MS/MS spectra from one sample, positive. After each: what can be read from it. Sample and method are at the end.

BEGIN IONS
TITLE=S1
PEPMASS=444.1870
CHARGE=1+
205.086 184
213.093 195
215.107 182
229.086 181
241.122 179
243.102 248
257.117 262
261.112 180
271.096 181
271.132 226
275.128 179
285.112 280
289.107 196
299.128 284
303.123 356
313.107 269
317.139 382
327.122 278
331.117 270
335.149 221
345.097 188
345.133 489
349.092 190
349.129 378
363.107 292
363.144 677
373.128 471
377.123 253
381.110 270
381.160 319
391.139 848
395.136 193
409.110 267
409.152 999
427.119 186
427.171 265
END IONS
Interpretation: Likely formula C20H26O10 ([M+NH4]+, ion C20H30NO10+). Confidence 0.96. Retention time: 4.4 min.
Peak assignments: 205.086: C12H13O3+ | 215.107: C14H15O2+ | 229.086: C14H13O3+ | 241.122: C16H17O2+ | 243.102: C15H15O3+ | 261.112: C15H17O4+ | 275.128: C16H19O4+ | 285.112: C17H17O4+ | 299.128: C18H19O4+ | 303.123: C17H19O5+ | 313.107: C18H17O5+ | 317.139: C18H21O5+ | 327.122: C19H19O5+ | 331.117: C18H19O6+ | 335.149: C18H23O6+ | 345.097: C18H17O7+ (loss of C2H13NO3) | 345.133: C19H21O6+ (loss of CH9NO4) | 349.092: C17H17O8+ (loss of C3H13NO2) | 349.129: C18H21O7+ (loss of C2H9NO3) | 363.107: C18H19O8+ (loss of C2H11NO2) | 363.144: C19H23O7+ (loss of CH7NO3) | 373.128: C20H21O7+ (loss of H9NO3) | 377.123: C19H21O8+ (loss of CH9NO2) | 391.139: C20H23O8+ (loss of 2 H2O + NH3)

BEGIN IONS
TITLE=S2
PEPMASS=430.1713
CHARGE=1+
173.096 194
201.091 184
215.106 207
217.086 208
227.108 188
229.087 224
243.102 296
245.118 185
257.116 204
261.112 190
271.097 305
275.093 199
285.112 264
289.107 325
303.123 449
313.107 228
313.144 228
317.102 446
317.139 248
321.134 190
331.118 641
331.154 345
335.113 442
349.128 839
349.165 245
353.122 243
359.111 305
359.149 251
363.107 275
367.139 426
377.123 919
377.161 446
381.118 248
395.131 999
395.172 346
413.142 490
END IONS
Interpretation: Likely formula C19H24O10 ([M+NH4]+, ion C19H28NO10+). Confidence 0.97. Retention time: 4.3 min.
Peak assignments: 173.096: C12H13O+ | 201.091: C13H13O2+ | 215.106: C14H15O2+ | 217.086: C13H13O3+ | 245.118: C15H17O3+ | 261.112: C15H17O4+ | 271.097: C16H15O4+ | 285.112: C17H17O4+ | 289.107: C16H17O5+ | 303.123: C17H19O5+ | 313.107: C18H17O5+ | 317.102: C17H17O6+ | 317.139: C18H21O5+ | 321.134: C17H21O6+ | 331.118: C18H19O6+ (loss of CH9NO4) | 335.113: C17H19O7+ (loss of C2H9NO3) | 349.128: C18H21O7+ (loss of CH7NO3) | 363.107: C18H19O8+ (loss of CH9NO2) | 367.139: C18H23O8+ (loss of CH5NO2) | 377.123: C19H21O8+ (loss of 2 H2O + NH3) | 381.118: C18H21O9+ (loss of CH7NO)

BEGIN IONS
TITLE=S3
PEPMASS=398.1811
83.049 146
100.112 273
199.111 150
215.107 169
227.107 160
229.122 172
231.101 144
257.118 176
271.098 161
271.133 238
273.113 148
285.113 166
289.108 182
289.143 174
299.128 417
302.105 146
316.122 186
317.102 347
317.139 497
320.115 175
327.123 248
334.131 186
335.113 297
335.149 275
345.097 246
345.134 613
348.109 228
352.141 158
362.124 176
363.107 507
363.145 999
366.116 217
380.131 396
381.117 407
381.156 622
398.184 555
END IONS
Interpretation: Precursor loses H2O + NH3 to 363.145. Small ions: 100.112 C6H14N+, 83.049 C5H7O+. No formula scored well. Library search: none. Retention time: 4.2 min.

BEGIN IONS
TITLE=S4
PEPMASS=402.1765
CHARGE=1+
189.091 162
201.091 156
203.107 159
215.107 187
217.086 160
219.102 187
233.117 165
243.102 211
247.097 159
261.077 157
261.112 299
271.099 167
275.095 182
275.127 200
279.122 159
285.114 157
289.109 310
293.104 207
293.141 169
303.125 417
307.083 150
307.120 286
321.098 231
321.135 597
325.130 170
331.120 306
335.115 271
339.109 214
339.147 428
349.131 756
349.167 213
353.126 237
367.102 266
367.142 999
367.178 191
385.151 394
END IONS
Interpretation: Composition C18H28NO9+; not identified further. A better scan would help confirm this. Retention time: 4.4 min.

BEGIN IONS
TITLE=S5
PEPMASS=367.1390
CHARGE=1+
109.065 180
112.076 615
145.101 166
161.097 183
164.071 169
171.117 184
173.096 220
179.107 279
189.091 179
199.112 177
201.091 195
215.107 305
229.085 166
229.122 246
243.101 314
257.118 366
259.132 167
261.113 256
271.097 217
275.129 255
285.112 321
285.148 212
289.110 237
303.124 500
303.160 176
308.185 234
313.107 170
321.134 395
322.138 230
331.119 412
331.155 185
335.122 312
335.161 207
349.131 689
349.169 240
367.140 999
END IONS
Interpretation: Likely formula C18H22O8 ([M+H]+, ion C18H23O8+). Confidence 0.90. Retention time: 4.4 min.
Peak assignments: 109.065: C7H9O+ | 145.101: C11H13+ | 161.097: C11H13O+ | 171.117: C13H15+ | 173.096: C12H13O+ | 179.107: C11H15O2+ | 189.091: C12H13O2+ | 199.112: C14H15O+ | 201.091: C13H13O2+ | 215.107: C14H15O2+ | 229.085: C14H13O3+ | 229.122: C15H17O2+ | 243.101: C15H15O3+ | 257.118: C16H17O3+ | 261.113: C15H17O4+ | 271.097: C16H15O4+ (loss of C2H8O4) | 275.129: C16H19O4+ (loss of C2H4O4) | 285.112: C17H17O4+ (loss of CH6O4) | 313.107: C18H17O5+ (loss of 3 H2O) | 321.134: C17H21O6+ (loss of CH2O2) | 331.119: C18H19O6+ (loss of 2 H2O) | 367.140: C18H23O8+ precursor

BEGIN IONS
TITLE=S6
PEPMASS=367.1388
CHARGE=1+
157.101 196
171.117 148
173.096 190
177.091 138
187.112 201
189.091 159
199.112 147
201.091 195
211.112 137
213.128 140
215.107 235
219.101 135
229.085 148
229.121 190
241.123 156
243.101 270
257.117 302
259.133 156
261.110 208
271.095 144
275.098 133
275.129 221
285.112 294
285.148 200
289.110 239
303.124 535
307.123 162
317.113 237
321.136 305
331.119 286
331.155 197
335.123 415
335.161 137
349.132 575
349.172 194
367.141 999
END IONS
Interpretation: Likely formula C18H22O8 ([M+H]+, ion C18H23O8+). Confidence 0.91. Retention time: 4.3 min.
Peak assignments: 157.101: C12H13+ | 171.117: C13H15+ | 173.096: C12H13O+ | 177.091: C11H13O2+ | 187.112: C13H15O+ | 189.091: C12H13O2+ | 199.112: C14H15O+ | 201.091: C13H13O2+ | 211.112: C15H15O+ | 213.128: C15H17O+ | 215.107: C14H15O2+ | 219.101: C13H15O3+ | 241.123: C16H17O2+ | 243.101: C15H15O3+ | 257.117: C16H17O3+ | 259.133: C16H19O3+ | 275.129: C16H19O4+ (loss of C2H4O4) | 285.112: C17H17O4+ (loss of CH6O4) | 303.124: C17H19O5+ (loss of CH2O2 + H2O) | 331.119: C18H19O6+ (loss of 2 H2O) | 367.141: C18H23O8+ precursor

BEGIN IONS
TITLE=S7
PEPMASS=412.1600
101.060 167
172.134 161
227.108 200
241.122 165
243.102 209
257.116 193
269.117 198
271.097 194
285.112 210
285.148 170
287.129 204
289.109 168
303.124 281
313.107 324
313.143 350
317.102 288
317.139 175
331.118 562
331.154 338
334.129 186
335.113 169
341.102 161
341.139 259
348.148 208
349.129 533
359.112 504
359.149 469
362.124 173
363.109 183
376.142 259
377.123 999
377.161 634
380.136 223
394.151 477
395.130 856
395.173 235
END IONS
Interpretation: Likely formula C19H22O9 ([M+NH4]+, ion C19H26NO9+). Confidence 0.90. Retention time: 4.2 min.
Peak assignments: 101.060: C5H9O2+ | 172.134: C9H18NO2+ | 241.122: C16H17O2+ | 243.102: C15H15O3+ | 257.116: C16H17O3+ | 269.117: C17H17O3+ | 271.097: C16H15O4+ | 285.112: C17H17O4+ | 285.148: C18H21O3+ | 287.129: C17H19O4+ | 303.124: C17H19O5+ | 313.107: C18H17O5+ (loss of CH9NO4) | 317.102: C17H17O6+ (loss of C2H9NO3) | 317.139: C18H21O5+ (loss of CH5NO4) | 331.118: C18H19O6+ (loss of CH7NO3) | 334.129: C17H20NO6+ (loss of C2H6O3) | 335.113: C17H19O7+ (loss of C2H7NO2) | 341.102: C19H17O6+ (loss of H9NO3) | 349.129: C18H21O7+ (loss of CH5NO2) | 359.112: C19H19O7+ (loss of 2 H2O + NH3) | 362.124: C18H20NO7+ (loss of CH6O2) | 377.123: C19H21O8+ (loss of H2O + NH3)

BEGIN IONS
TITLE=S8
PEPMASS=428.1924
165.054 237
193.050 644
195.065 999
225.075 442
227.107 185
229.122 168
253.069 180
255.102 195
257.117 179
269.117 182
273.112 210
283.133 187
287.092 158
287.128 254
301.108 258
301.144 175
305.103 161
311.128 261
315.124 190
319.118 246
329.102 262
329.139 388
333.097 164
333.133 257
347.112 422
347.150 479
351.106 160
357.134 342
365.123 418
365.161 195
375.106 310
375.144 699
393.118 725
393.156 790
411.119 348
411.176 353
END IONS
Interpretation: Likely formula C20H26O9 ([M+NH4]+, ion C20H30NO9+). A better scan would help confirm this. Confidence 0.73. Retention time: 4.2 min.
Peak assignments: 165.054: C9H9O3+ | 193.050: C10H9O4+ | 195.065: C10H11O4+ | 225.075: C11H13O5+ | 227.107: C15H15O2+ | 229.122: C15H17O2+ | 269.117: C17H17O3+ | 283.133: C18H19O3+ | 287.128: C17H19O4+ | 301.108: C17H17O5+ | 301.144: C18H21O4+ | 311.128: C19H19O4+ | 319.118: C17H19O6+ | 329.102: C18H17O6+ (loss of C2H13NO3) | 329.139: C19H21O5+ (loss of CH9NO4) | 333.097: C17H17O7+ (loss of C3H13NO2) | 333.133: C18H21O6+ (loss of C2H9NO3) | 347.112: C18H19O7+ (loss of C2H11NO2) | 347.150: C19H23O6+ (loss of CH7NO3) | 357.134: C20H21O6+ (loss of H9NO3) | 365.123: C18H21O8+ (loss of C2H9NO) | 375.144: C20H23O7+ (loss of 2 H2O + NH3) | 393.156: C20H25O8+ (loss of H2O + NH3)

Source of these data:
Source given for the study: environmental samples
Instrument: Q Exactive
Extract: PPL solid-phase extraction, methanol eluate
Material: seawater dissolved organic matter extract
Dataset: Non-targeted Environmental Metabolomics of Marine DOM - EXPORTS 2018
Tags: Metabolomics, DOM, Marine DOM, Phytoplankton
